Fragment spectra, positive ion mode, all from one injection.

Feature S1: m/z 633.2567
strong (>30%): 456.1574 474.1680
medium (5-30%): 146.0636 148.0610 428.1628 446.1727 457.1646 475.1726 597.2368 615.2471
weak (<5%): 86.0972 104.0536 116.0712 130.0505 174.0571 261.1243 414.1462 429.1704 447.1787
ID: C33H37N4O9+; most likely C33H36N4O9 as [M+H]+. No structure assigned. Elutes at 723 s.
Peak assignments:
  130.0505 C5H8NO3+
  148.0610 C5H10NO4+
  414.1462 C24H20N3O4+
  428.1628 C25H22N3O4+
  446.1727 C25H24N3O5+ (C8H13NO4 lost)
  456.1574 C26H22N3O5+ (C7H15NO4 lost)
  457.1646 C23H25N2O8+ (C10H12N2O lost)
  474.1680 C26H24N3O6+ (C7H13NO3 lost)
  597.2368 C33H33N4O7+ (2 H2O lost)
  615.2471 C33H35N4O8+ (H2O lost)

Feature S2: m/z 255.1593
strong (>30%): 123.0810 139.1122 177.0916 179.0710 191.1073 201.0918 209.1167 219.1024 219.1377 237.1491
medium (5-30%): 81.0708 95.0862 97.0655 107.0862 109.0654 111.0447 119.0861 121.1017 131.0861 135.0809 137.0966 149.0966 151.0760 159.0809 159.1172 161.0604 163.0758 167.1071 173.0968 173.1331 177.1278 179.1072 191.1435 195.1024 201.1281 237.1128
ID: C14H23O4+; most likely C14H22O4 as [M+H]+. No structure assigned. A better scan would help confirm this. Elutes at 725 s.
Peak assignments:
  81.0708 C6H9+ (C8H14O4 lost)
  95.0862 C7H11+ (C7H12O4 lost)
  97.0655 C6H9O+ (C8H14O3 lost)
  107.0862 C8H11+ (C6H12O4 lost)
  109.0654 C7H9O+ (C7H14O3 lost)
  111.0447 C6H7O2+ (C8H16O2 lost)
  119.0861 C9H11+ (C5H12O4 lost)
  121.1017 C9H13+ (C5H10O4 lost)
  123.0810 C8H11O+ (C6H12O3 lost)
  131.0861 C10H11+ (C4H12O4 lost)
  135.0809 C9H11O+ (C5H12O3 lost)
  137.0966 C9H13O+ (C5H10O3 lost)
  139.1122 C9H15O+ (C5H8O3 lost)
  149.0966 C10H13O+ (C4H10O3 lost)
  151.0760 C9H11O2+ (C5H12O2 lost)
  159.0809 C11H11O+ (C3H12O3 lost)
  159.1172 C12H15+ (C2H8O4 lost)
  167.1071 C10H15O2+ (C4H8O2 lost)
  173.0968 C12H13O+ (C2H10O3 lost)
  173.1331 C13H17+ (CH6O4 lost)
  177.0916 C11H13O2+ (C3H10O2 lost)
  177.1278 C12H17O+ (C2H6O3 lost)
  179.1072 C11H15O2+ (C3H8O2 lost)
  191.1073 C12H15O2+ (C2H8O2 lost)
  191.1435 C13H19O+ (CH2O2 + H2O lost)
  195.1024 C11H15O3+ (C3H8O lost)
  201.1281 C14H17O+ (3 H2O lost)
  237.1491 C14H21O3+ (H2O lost)

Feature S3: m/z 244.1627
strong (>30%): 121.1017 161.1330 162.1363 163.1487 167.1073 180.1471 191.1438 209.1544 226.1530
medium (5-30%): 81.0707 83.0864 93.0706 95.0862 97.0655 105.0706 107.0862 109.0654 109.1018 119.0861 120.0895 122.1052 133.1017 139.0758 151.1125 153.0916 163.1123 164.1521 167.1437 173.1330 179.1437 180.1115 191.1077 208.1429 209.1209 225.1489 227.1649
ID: Losses from the precursor: H2O to 226.1530, 2 H2O to 208.1429, CH2O2 + H2O to 180.1471. Elutes at 725 s.

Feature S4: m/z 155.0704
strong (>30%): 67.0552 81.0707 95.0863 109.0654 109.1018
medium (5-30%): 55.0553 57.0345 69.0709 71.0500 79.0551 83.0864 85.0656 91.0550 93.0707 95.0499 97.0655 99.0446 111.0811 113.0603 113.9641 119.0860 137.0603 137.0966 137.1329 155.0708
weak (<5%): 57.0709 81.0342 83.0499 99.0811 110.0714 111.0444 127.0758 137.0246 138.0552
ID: C8H11O3+; most likely C8H10O3 as [M+H]+. No structure assigned. Elutes at 727 s.
Peak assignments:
  55.0553 C4H7+ (C4H4O3 lost)
  57.0345 C3H5O+ (C5H6O2 lost)
  57.0709 C4H9+ (C4H2O3 lost)
  67.0552 C5H7+ (C3H4O3 lost)
  69.0709 C5H9+ (C3H2O3 lost)
  71.0500 C4H7O+ (C4H4O2 lost)
  79.0551 C6H7+ (C2H4O3 lost)
  81.0707 C6H9+ (C2H2O3 lost)
  83.0864 C6H11+ (C2O3 lost)
  85.0656 C5H9O+ (C3H2O2 lost)
  91.0550 C7H7+ (CH2O2 + H2O lost)
  93.0707 C7H9+ (CH2O3 lost)
  95.0499 C6H7O+ (C2H4O2 lost)
  97.0655 C6H9O+ (C2H2O2 lost)
  99.0446 C5H7O2+ (C3H4O lost)
  99.0811 C6H11O+ (C2O2 lost)
  109.0654 C7H9O+ (CH2O2 lost)
  111.0444 C6H7O2+ (C2H4O lost)
  111.0811 C7H11O+ (CO2 lost)
  113.0603 C6H9O2+ (C2H2O lost)
  127.0758 C7H11O2+ (CO lost)
  137.0603 C8H9O2+ (H2O lost)
  155.0708 precursor

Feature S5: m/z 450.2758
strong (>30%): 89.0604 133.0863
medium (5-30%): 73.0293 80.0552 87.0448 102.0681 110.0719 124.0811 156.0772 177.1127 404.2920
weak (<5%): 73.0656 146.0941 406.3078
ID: Fragments with one fitting formula: 156.0772 C6H10N3O2+, 110.0719 C5H8N3+, 89.0604 C4H9O2+, 87.0448 C4H7O2+, 73.0293 C3H5O2+. Commonly read as 89.0604 (polyethylene glycol unit), though other structures fit. Elutes at 729 s.

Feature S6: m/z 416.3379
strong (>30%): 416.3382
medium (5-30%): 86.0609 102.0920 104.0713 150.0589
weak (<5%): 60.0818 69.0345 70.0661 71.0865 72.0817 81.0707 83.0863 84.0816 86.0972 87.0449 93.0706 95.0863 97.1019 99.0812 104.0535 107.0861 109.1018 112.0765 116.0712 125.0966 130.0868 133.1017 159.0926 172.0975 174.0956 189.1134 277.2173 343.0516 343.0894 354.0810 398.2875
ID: Formula candidates: C23H46NO5+ 0.76. If C23H46NO5+: assigned ions: 189.1134 C9H17O4+, 172.0975 C8H14NO3+, 130.0868 C6H12NO2+, 125.0966 C8H13O+, 116.0712 C5H10NO2+, 112.0765 C6H10NO+, 109.1018 C8H13+, 107.0861 C8H11+, 104.0713 C4H10NO2+, 102.0920 C5H12NO+, 99.0812 C6H11O+, 97.1019 C7H13+, 95.0863 C7H11+, 93.0706 C7H9+, 87.0449 C4H7O2+, 86.0972 C5H12N+, 86.0609 C4H8NO+, 84.0816 C5H10N+, 83.0863 C6H11+, 81.0707 C6H9+, 72.0817 C4H10N+, 71.0865 C5H11+, 70.0661 C4H8N+, 69.0345 C4H5O+, 60.0818 C3H10N+. Elutes at 729 s.

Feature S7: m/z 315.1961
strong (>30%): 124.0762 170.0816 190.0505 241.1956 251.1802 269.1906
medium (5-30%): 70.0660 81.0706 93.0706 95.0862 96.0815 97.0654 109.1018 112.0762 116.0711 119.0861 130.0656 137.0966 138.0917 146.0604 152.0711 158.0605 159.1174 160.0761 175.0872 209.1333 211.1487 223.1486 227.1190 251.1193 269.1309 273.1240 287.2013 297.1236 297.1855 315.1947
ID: The ion is C20H27O3+. Some main peaks are unassigned, so the spectrum may be mixed. Elutes at 730 s.

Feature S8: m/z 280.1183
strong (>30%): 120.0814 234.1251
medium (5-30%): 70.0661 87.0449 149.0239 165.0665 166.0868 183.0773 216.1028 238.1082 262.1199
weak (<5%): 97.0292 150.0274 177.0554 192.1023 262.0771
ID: C14H18NO5+; most likely C14H17NO5 as [M+H]+. No structure assigned. Likely class: Carboxylic acids and derivatives. A better scan would help confirm this. Elutes at 730 s.
Peak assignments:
  70.0661 C4H8N+
  87.0449 C4H7O2+ (C10H11NO3 lost)
  97.0292 C5H5O2+ (C9H13NO3 lost)
  120.0814 C8H10N+ (C6H8O5 lost)
  149.0239 C8H5O3+ (C6H13NO2 lost)
  166.0868 C9H12NO2+ (C5H6O3 lost)
  216.1028 C13H14NO2+ (CH2O2 + H2O lost)
  238.1082 C12H16NO4+ (C2H2O lost)

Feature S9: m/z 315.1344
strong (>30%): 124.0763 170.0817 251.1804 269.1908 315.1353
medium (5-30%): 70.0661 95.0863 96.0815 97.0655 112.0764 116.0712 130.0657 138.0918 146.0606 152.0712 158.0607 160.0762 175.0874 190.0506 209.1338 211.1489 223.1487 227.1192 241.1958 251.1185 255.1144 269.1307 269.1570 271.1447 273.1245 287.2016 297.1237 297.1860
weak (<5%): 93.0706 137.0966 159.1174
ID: Ion formula probably C17H19N2O4+. Elutes at 730 s.
Peak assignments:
  70.0661 C4H8N+
  93.0706 C7H9+
  95.0863 C7H11+
  96.0815 C6H10N+
  97.0655 C6H9O+
  112.0764 C6H10NO+
  116.0712 C5H10NO2+ (C12H9NO2 lost)
  124.0763 C7H10NO+ (C10H9NO3 lost)
  130.0657 C9H8N+ (C8H11NO4 lost)
  137.0966 C9H13O+ (C8H6N2O3 lost)
  138.0918 C8H12NO+ (C9H7NO3 lost)
  146.0606 C9H8NO+ (C8H11NO3 lost)
  152.0712 C8H10NO2+ (C9H9NO2 lost)
  158.0607 C10H8NO+ (C7H11NO3 lost)
  159.1174 C12H15+ (C5H4N2O4 lost)
  160.0762 C10H10NO+ (C7H9NO3 lost)
  170.0817 C8H12NO3+ (C9H7NO lost)
  175.0874 C10H11N2O+ (C7H8O3 lost)
  190.0506 C10H8NO3+ (C7H11NO lost)
  209.1338 C16H17+ (CH2N2O4 lost)
  211.1489 C16H19+ (CN2O4 lost)
  227.1192 C14H15N2O+ (C3H4O3 lost)
  251.1185 C16H15N2O+ (CH2O2 + H2O lost)
  255.1144 C15H15N2O2+ (C2H4O2 lost)
  269.1307 C16H17N2O2+ (CH2O2 lost)
  271.1447 C16H19N2O2+ (CO2 lost)
  273.1245 C15H17N2O3+ (C2H2O lost)
  297.1237 C17H17N2O3+ (H2O lost)
  315.1353 precursor

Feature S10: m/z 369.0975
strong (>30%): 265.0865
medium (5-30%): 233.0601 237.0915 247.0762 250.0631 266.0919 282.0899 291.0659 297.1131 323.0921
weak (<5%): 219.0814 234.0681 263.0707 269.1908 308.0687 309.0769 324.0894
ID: Ion formula probably C20H17O7+. Elutes at 730 s.
Peak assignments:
  233.0601 C16H9O2+ (C4H8O5 lost)
  237.0915 C16H13O2+ (C4H4O5 lost)
  247.0762 C17H11O2+ (C3H6O5 lost)
  265.0865 C17H13O3+ (C3H4O4 lost)
  291.0659 C18H11O4+ (C2H6O3 lost)
  297.1131 C18H17O4+ (C2O3 lost)
  323.0921 C19H15O5+ (CH2O2 lost)
Possible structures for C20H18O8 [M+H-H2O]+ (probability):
  DCA-CC, COc1cc(C2Oc3c(OC)cc(C=CC(=O)O)cc3C2C(=O)O)ccc1O (0.09)
  COc1cc(C=C2C(=O)OC(c3ccc(O)c(OC)c3)C2C(=O)O)ccc1O (0.07)
  Dehydrodiferulic dilactone, COc1cc(C2OC(=O)C3C(c4ccc(O)c(OC)c4)OC(=O)C23)ccc1O (0.07)
  COc1cc(C=C(C(=O)O)C(=Cc2ccc(O)c(OC)c2)C(=O)O)ccc1O (0.03)
  not listed (0.74)

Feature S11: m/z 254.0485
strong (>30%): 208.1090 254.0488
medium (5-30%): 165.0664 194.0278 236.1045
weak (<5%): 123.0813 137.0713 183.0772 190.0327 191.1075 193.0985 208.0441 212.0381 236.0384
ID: Losses from the precursor: H2O to 236.0384, C2H4O2 to 194.0278. Elutes at 731 s.

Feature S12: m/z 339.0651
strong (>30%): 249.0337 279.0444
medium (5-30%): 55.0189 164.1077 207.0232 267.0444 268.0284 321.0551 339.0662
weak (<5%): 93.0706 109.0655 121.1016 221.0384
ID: Ion formula probably C14H15N2O6S+. A better scan would help confirm this. Elutes at 731 s.
Peak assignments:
  55.0189 C3H3O+
  207.0232 C9H7N2O2S+ (C5H8O4 lost)
  249.0337 C11H9N2O3S+ (C3H6O3 lost)
  267.0444 C11H11N2O4S+ (C3H4O2 lost)
  268.0284 C11H10NO5S+ (C3H5NO lost)
  279.0444 C12H11N2O4S+ (C2H4O2 lost)
  321.0551 C14H13N2O5S+ (H2O lost)
  339.0662 precursor

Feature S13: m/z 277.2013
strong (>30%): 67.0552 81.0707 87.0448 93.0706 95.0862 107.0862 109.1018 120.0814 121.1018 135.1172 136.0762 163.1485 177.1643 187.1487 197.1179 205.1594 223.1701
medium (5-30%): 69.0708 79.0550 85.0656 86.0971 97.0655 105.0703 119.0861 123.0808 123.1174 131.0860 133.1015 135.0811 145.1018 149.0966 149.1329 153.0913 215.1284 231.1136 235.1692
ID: Losses from the precursor: 3 H2O to 223.1701. Fragments with one fitting formula: 120.0814 C8H10N+, 87.0448 C4H7O2+, 86.0971 C5H12N+, 85.0656 C5H9O+, 69.0708 C5H9+, 67.0552 C5H7+. Commonly read as 120.0814 (phenylalanine immonium), though other structures fit. Elutes at 732 s.

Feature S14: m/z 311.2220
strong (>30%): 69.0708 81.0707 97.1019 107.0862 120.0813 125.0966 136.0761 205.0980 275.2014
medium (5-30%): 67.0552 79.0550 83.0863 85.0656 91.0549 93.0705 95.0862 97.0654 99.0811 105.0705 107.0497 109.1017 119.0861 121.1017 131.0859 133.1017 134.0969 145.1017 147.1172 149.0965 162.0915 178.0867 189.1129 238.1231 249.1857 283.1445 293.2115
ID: Losses from the precursor: H2O to 293.2115, 2 H2O to 275.2014. Fragments with one fitting formula: 147.1172 C11H15+, 134.0969 C9H12N+, 133.1017 C10H13+, 125.0966 C8H13O+, 121.1017 C9H13+, 120.0813 C8H10N+, 119.0861 C9H11+, 109.1017 C8H13+, 107.0862 C8H11+, 107.0497 C7H7O+, 105.0705 C8H9+, 99.0811 C6H11O+, 97.1019 C7H13+, 97.0654 C6H9O+, 95.0862 C7H11+, 93.0705 C7H9+, 91.0549 C7H7+, 85.0656 C5H9O+, 83.0863 C6H11+, 81.0707 C6H9+, 79.0550 C6H7+, 69.0708 C5H9+, 67.0552 C5H7+. Commonly read as 120.0813 (phenylalanine immonium), 91.0549 (benzyl or tropylium), though other structures fit. Elutes at 733 s.

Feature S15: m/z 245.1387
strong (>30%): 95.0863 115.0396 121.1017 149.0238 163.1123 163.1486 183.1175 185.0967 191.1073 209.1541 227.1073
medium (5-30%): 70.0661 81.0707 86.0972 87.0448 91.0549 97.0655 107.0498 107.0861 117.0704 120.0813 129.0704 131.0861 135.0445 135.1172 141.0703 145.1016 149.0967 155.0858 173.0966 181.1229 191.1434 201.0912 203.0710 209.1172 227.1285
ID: Losses from the precursor: H2O to 227.1285, 2 H2O to 209.1172, 3 H2O to 191.1073, CH2O2 + H2O to 181.1229. Fragments with one fitting formula: 135.1172 C10H15+, 121.1017 C9H13+, 120.0813 C8H10N+, 115.0396 C5H7O3+, 107.0861 C8H11+, 97.0655 C6H9O+, 95.0863 C7H11+, 87.0448 C4H7O2+, 86.0972 C5H12N+, 81.0707 C6H9+, 70.0661 C4H8N+. Commonly read as 120.0813 (phenylalanine immonium), 86.0972 (leucine or isoleucine immonium), 70.0661 (proline immonium), though other structures fit. Elutes at 733 s.

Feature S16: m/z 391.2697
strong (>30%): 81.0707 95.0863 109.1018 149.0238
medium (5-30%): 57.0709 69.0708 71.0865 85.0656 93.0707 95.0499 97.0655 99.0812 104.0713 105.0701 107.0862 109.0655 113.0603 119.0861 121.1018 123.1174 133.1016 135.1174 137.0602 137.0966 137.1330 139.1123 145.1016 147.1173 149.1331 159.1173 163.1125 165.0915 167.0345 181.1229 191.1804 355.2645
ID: Ion formula probably C20H39O7+. Elutes at 734 s.
Peak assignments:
  57.0709 C4H9+
  69.0708 C5H9+
  71.0865 C5H11+
  81.0707 C6H9+
  85.0656 C5H9O+
  93.0707 C7H9+
  95.0499 C6H7O+
  95.0863 C7H11+
  97.0655 C6H9O+
  99.0812 C6H11O+
  105.0701 C8H9+
  107.0862 C8H11+
  109.0655 C7H9O+
  109.1018 C8H13+
  113.0603 C6H9O2+
  119.0861 C9H11+
  121.1018 C9H13+
  123.1174 C9H15+
  133.1016 C10H13+
  135.1174 C10H15+
  137.0602 C8H9O2+
  137.0966 C9H13O+
  137.1330 C10H17+
  139.1123 C9H15O+
  145.1016 C11H13+
  147.1173 C11H15+
  149.0238 C8H5O3+
  149.1331 C11H17+
  159.1173 C12H15+
  163.1125 C11H15O+
  165.0915 C10H13O2+
  167.0345 C8H7O4+
  181.1229 C11H17O2+
  191.1804 C14H23+

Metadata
Sample origin: Mus musculus
MS platform: Q-Exactive
Study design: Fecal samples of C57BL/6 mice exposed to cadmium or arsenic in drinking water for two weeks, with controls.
Sample: medium: drinking water; time: 2 weeks exposure; strain: C57BL/6; method: nanoLC Q-Exactive positive DDA; material: feces
Project: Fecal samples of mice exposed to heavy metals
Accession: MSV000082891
